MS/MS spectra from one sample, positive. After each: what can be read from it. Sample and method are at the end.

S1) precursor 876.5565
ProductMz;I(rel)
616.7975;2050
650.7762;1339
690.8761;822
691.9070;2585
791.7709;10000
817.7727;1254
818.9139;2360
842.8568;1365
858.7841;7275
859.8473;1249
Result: Best ion formula, uncertain: C45H83NO13P+. Some main peaks are unassigned, so the spectrum may be mixed. Elutes at 2740 s.

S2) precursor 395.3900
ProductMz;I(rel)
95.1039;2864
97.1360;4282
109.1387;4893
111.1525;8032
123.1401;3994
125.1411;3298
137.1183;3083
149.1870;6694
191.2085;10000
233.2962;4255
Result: Composition C26H51O2+; not identified further. A better scan would help confirm this. Some main peaks are unassigned, so the spectrum may be mixed. Elutes at 2741 s.

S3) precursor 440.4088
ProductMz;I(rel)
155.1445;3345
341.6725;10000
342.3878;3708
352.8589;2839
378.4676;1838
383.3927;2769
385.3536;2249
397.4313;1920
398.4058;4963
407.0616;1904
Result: Composition C27H54NO3+; not identified further. A better scan would help confirm this. Some main peaks are unassigned, so the spectrum may be mixed. Elutes at 2744 s.

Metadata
Organism or sample type: Homo sapiens
Instrument: LTQ Orbitrap Velos
Study design: Lipidomics of primary human airway epithelial cells infected with icMERS-CoV or mock-infected, sampled over a 0-48 h time course. The study asks how the host lipid profile changes during coronavirus infection.
Run details: treatment: mock infection; time: 0 h; material: primary human airway epithelial cells; method: lipidomics LC-MS/MS positive mode, HSS T3 column, LTQ Orbitrap Velos
Title: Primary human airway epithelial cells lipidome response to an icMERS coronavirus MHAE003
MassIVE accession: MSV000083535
